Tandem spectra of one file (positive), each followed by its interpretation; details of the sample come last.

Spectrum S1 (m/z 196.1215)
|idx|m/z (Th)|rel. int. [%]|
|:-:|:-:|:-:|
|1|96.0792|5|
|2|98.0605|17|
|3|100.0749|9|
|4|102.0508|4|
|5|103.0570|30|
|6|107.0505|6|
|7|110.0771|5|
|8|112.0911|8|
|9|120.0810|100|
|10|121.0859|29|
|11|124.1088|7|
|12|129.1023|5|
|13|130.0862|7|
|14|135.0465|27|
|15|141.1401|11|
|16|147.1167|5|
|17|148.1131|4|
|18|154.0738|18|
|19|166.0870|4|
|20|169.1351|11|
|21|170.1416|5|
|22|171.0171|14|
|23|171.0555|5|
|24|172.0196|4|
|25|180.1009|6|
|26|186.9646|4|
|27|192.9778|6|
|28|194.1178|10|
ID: Neutral losses: C3H6 to 154.0738. Fragments with one fitting formula: 147.1167 C11H15+, 130.0862 C6H12NO2+, 120.0810 C8H10N+. tR 201 s.

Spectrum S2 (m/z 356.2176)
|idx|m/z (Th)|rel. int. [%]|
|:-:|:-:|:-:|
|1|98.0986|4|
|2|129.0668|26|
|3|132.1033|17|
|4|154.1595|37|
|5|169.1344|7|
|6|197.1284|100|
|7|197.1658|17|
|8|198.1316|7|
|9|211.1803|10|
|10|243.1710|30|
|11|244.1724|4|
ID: Ion C17H30N3O5+, likely [M+H]+ of C17H29N3O5; structure open. This scan alone may not settle the call. tR 334 s.
Assigned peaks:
  154.1595 = C10H20N+
  197.1284 = C10H17N2O2+
  211.1803 = C12H23N2O+
  243.1710 = C12H23N2O3+

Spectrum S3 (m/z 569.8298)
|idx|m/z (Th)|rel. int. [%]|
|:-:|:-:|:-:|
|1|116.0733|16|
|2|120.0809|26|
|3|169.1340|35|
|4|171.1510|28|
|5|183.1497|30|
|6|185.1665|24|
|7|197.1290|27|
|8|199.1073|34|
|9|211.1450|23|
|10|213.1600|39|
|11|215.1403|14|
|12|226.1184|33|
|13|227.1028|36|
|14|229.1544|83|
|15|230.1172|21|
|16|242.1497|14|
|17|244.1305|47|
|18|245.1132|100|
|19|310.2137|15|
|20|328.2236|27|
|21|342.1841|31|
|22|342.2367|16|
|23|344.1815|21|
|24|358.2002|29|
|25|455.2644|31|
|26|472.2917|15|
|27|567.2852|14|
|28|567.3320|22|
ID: Fragments with one fitting formula: 169.1340 C9H17N2O+, 120.0809 C8H10N+. tR 314 s.

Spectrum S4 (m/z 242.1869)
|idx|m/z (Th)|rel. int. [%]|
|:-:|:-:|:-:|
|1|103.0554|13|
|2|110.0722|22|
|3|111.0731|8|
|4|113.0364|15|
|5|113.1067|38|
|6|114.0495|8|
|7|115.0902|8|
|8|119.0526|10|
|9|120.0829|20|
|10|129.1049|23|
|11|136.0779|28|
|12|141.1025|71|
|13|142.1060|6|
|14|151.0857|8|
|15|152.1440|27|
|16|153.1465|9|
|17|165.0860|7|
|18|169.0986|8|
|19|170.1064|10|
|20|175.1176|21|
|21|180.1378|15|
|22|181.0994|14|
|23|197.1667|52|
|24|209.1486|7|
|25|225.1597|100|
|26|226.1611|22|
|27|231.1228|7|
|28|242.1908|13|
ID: Neutral losses: NH3 to 225.1597. Fragments with one fitting formula: 141.1025 C7H13N2O+, 113.1067 C6H13N2+. tR 191 s.

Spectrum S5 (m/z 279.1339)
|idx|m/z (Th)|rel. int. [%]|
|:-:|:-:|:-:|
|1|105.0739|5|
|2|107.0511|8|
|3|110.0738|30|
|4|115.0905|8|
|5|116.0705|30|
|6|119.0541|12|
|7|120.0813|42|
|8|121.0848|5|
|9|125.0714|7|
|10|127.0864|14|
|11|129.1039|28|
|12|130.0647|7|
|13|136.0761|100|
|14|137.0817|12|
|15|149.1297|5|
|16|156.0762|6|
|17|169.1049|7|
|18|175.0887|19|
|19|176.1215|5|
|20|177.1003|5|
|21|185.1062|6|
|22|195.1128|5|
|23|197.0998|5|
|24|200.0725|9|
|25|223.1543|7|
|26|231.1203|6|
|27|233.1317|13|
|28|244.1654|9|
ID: Ion C14H19N2O4+, likely [M+H]+ of C14H18N2O4; structure open. Likely class: Carboxylic acids and derivatives. tR 201 s.
Assigned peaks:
  116.0705 = C5H10NO2+
  120.0813 = C8H10N+
  125.0714 = C6H9N2O+
  127.0864 = C6H11N2O+
  130.0647 = C9H8N+
  136.0761 = C8H10NO+
  185.1062 = C12H13N2+
  195.1128 = C10H15N2O2+

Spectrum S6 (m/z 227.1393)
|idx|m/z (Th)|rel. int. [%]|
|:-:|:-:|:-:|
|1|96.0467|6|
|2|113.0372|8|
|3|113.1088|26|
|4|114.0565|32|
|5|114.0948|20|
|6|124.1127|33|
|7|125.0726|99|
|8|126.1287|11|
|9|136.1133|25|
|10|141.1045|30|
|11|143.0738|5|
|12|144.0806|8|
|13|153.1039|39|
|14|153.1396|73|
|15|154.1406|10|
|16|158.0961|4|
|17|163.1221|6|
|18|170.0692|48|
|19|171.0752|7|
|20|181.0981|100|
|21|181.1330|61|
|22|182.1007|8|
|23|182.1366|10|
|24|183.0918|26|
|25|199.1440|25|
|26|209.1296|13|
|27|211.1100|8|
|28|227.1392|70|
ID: Tentative composition C11H19N2O3+. This scan alone may not settle the call. tR 266 s.

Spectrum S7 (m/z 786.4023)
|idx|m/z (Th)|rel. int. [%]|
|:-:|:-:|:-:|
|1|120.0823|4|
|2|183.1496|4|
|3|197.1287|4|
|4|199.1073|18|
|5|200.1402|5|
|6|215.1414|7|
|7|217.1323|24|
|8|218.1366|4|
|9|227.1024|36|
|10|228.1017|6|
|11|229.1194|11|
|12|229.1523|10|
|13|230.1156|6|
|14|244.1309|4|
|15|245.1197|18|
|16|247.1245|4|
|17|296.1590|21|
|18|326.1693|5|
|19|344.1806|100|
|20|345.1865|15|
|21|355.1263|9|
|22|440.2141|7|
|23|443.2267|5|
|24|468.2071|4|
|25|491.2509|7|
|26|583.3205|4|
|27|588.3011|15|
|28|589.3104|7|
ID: Ion C38H56N7O11+, likely [M+H]+ of C38H55N7O11; structure open. tR 360 s.
Assigned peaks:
  183.1496 = C10H19N2O+
  199.1073 = C9H15N2O3+
  215.1414 = C15H19O+
  217.1323 = C13H17N2O+
  228.1017 = C14H14NO2+
  229.1194 = C11H13N6+
  468.2071 = C20H30N5O8+

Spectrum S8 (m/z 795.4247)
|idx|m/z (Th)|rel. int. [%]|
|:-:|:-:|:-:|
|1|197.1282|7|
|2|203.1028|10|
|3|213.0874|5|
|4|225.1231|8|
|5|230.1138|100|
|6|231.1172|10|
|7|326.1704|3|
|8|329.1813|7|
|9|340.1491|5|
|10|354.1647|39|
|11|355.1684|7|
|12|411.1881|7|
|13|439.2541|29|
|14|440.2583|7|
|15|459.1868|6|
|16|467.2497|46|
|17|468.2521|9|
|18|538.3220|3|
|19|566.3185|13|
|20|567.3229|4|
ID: Ion C36H59N8O12+, likely [M+H]+ of C36H58N8O12; structure open. tR 348 s.
Assigned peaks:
  197.1282 = C10H17N2O2+
  225.1231 = C11H17N2O3+
Possible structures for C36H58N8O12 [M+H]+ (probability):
  CCC(C)C(NC(=O)C(CCC(=O)O)NC(=O)C(CC(C)C)NC(=O)C1CCC(=O)N1)C(=O)NC(C(=O)N1CCCC1C(=O)NC(CC(N)=O)C(=O)O)C(C)C (in silico): 0.08
  CCC(C)C(NC(=O)C1CCC(=O)N1)C(=O)NC(CCC(=O)O)C(=O)NC(C(=O)NC(C(=O)N1CCCC1C(=O)NC(CC(N)=O)C(=O)O)C(C)C)C(C)CC (in silico): 0.03
  other: 0.89

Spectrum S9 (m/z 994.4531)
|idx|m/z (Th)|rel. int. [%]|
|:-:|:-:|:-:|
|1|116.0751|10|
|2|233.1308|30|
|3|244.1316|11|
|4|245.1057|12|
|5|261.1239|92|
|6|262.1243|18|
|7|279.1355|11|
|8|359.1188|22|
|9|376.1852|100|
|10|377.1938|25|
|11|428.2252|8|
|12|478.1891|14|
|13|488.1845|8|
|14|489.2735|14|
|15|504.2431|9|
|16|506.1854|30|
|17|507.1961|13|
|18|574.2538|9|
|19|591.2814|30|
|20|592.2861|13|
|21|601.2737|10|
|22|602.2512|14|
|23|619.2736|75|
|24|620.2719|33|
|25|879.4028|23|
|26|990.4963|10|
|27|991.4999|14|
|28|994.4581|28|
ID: Tentative composition C47H64N9O15+. tR 370 s.
Assigned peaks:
  233.1308 = C18H17+
  244.1316 = C15H18NO2+
  245.1057 = C17H13N2+
  261.1239 = C14H17N2O3+
  994.4581 = precursor

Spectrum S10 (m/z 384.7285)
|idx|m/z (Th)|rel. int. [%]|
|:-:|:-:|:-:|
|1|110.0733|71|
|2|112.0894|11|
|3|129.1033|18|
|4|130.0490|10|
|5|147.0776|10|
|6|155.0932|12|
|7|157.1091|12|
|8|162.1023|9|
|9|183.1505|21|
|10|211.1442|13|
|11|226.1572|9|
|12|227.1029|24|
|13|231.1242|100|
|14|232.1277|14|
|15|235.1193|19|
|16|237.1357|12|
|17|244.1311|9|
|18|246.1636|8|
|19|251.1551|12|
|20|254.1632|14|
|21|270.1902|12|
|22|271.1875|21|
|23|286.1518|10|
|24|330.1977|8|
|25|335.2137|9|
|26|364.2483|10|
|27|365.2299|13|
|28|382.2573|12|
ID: Fragments with one fitting formula: 130.0490 C5H8NO3+. tR 190 s.

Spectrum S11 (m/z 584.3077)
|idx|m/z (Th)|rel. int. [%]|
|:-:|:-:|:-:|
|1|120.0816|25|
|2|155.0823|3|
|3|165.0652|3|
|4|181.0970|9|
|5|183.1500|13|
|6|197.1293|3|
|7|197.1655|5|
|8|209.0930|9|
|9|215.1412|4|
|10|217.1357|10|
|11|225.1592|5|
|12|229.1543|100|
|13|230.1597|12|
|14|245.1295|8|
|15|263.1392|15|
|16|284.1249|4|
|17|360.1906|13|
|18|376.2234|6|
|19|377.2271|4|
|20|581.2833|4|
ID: Ion C30H42N5O7+, likely [M+H]+ of C30H41N5O7; structure open. tR 353 s.
Assigned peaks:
  181.0970 = C9H13N2O2+
  225.1592 = C12H21N2O2+
  229.1543 = C11H21N2O3+
  263.1392 = C14H19N2O3+
  360.1906 = C19H26N3O4+

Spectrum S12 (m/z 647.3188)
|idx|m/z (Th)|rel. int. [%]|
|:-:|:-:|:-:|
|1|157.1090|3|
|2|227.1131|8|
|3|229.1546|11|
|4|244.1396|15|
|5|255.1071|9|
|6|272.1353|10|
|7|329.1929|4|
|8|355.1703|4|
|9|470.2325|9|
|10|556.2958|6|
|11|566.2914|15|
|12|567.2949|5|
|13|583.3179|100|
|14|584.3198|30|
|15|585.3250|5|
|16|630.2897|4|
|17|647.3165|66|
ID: Tentative composition C26H47N8O9S+. tR 205 s.
Assigned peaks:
  229.1546 = C11H21N2O3+
  244.1396 = C9H18N5O3+
  272.1353 = C10H18N5O4+
  647.3165 = precursor

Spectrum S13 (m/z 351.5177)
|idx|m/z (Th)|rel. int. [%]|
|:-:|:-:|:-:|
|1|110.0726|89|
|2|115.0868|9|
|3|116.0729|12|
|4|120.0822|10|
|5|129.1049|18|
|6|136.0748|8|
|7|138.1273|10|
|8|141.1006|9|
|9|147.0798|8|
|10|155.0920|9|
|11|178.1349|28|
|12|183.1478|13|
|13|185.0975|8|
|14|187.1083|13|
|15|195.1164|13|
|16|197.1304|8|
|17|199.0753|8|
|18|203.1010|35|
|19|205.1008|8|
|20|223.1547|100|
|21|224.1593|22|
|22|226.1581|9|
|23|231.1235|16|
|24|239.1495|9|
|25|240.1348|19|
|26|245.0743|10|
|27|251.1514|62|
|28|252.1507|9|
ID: Fragments with one fitting formula: 138.1273 C9H16N+, 115.0868 C5H11N2O+. tR 196 s.

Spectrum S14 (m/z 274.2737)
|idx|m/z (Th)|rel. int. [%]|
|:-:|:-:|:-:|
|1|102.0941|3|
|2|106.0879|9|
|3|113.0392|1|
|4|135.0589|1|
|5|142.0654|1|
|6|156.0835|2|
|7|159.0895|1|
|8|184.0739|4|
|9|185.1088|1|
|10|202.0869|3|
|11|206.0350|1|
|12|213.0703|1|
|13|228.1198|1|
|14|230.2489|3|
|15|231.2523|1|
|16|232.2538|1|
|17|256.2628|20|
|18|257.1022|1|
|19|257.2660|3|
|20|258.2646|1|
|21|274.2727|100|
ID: The ion is C16H36NO2+. This scan alone may not settle the call. tR 371 s.

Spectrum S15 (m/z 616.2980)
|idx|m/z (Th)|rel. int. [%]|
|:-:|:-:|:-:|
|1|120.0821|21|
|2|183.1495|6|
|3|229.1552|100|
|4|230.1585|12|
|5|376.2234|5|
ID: Ion C30H42N5O9+, likely [M+H]+ of C30H41N5O9; structure open. tR 352 s.
Assigned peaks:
  183.1495 = C10H19N2O+
  229.1552 = C11H21N2O3+
Possible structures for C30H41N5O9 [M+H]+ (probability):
  CCC(C)C(NC(=O)C1CCCN1C(=O)C(Cc1ccccc1)NC(=O)C(CCC(=O)O)NC(=O)C1CCC(=O)N1)C(=O)O (in silico): 0.07
  CC(C)CC(NC(=O)C1CCCN1C(=O)C(Cc1ccccc1)NC(=O)C(CCC(=O)O)NC(=O)C1CCC(=O)N1)C(=O)O (in silico): 0.04
  other: 0.89

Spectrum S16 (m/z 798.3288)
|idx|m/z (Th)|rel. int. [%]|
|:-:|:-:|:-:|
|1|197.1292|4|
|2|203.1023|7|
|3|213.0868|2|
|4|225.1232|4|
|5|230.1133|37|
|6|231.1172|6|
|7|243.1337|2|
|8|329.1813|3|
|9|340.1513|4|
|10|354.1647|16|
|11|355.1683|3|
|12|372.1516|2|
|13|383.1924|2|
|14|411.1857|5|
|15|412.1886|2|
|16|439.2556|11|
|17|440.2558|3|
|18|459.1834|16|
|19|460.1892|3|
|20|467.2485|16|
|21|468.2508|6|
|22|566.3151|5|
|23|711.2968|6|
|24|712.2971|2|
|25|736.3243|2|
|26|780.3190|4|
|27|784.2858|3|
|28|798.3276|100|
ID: Tentative composition C35H49N7NaO13+. Another ion of the same compound would help confirm this. tR 346 s.
Assigned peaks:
  736.3243 = C34H47N7NaO10+
  780.3190 = C35H47N7NaO12+
  798.3276 = precursor

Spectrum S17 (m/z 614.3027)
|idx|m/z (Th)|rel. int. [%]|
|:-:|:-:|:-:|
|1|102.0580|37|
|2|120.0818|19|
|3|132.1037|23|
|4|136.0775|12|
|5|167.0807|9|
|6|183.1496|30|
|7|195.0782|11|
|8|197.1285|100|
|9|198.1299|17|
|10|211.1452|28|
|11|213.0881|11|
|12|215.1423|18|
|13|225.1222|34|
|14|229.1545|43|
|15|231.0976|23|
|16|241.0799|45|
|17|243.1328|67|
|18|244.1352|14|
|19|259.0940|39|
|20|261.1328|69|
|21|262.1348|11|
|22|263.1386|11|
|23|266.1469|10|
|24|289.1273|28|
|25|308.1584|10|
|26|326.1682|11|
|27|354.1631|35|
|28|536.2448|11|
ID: Tentative composition C27H44N5O11+. This scan alone may not settle the call. tR 366 s.
Assigned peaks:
  167.0807 = C8H11N2O2+
  183.1496 = C10H19N2O+
  195.0782 = C12H9N3+•
  197.1285 = C10H17N2O2+
  213.0881 = C12H11N3O+•
  215.1423 = C15H19O+
  225.1222 = C11H17N2O3+
  229.1545 = C11H21N2O3+
  231.0976 = C9H15N2O5+
  243.1328 = C11H19N2O4+
  308.1584 = C15H22N3O4+
  326.1682 = C15H24N3O5+
  354.1631 = C16H24N3O6+

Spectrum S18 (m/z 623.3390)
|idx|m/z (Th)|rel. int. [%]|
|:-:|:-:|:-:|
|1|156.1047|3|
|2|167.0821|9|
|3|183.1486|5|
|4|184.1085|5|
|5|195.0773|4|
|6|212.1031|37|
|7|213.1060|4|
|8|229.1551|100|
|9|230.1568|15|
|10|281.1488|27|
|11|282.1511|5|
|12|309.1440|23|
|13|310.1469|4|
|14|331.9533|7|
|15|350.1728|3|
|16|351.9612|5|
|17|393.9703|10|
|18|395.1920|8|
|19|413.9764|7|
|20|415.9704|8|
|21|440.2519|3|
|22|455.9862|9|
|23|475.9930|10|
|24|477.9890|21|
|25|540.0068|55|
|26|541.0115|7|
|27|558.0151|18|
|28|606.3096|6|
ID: Tentative composition C29H47N6O9+. tR 356 s.
Assigned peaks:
  183.1486 = C10H19N2O+
  212.1031 = C9H14N3O3+
  229.1551 = C11H21N2O3+
  395.1920 = C18H27N4O6+
  606.3096 = C29H44N5O9+

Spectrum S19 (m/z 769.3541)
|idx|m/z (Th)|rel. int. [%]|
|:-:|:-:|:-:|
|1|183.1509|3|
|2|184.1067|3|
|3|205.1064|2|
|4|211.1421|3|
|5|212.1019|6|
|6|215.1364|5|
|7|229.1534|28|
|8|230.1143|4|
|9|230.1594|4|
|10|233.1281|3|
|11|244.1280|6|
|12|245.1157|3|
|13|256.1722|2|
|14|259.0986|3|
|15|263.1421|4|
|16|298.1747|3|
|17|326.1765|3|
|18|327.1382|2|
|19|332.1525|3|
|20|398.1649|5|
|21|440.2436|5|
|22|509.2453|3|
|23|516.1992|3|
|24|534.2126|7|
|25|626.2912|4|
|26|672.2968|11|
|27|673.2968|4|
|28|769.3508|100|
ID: Ion C39H50N6NaO9+, likely [M+Na]+ of C39H50N6O9; structure open. Another ion of the same compound would help confirm this. tR 359 s.
Assigned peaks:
  184.1067 = C8H14N3O2+
  212.1019 = C9H14N3O3+
  215.1364 = C8H20N2NaO3+
  229.1534 = C11H21N2O3+
  230.1143 = C12H17NNaO2+
  244.1280 = C10H18N3O4+
  245.1157 = C15H17O3+
  256.1722 = C9H23N5NaO2+
  298.1747 = C14H24N3O4+
  332.1525 = C10H23N5NaO6+
  769.3508 = precursor

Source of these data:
Organism or sample type: Staphylococcus aureus
Acquired on: maXis
Study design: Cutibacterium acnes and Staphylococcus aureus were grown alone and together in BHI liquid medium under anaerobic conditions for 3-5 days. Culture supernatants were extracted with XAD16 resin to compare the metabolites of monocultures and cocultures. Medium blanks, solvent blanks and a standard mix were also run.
Treatment: monoculture
Method: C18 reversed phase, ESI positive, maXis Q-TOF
Strain: JE2
Medium: BHI liquid medium
Setting: anaerobic culture
Material: culture supernatant XAD16 extract
Data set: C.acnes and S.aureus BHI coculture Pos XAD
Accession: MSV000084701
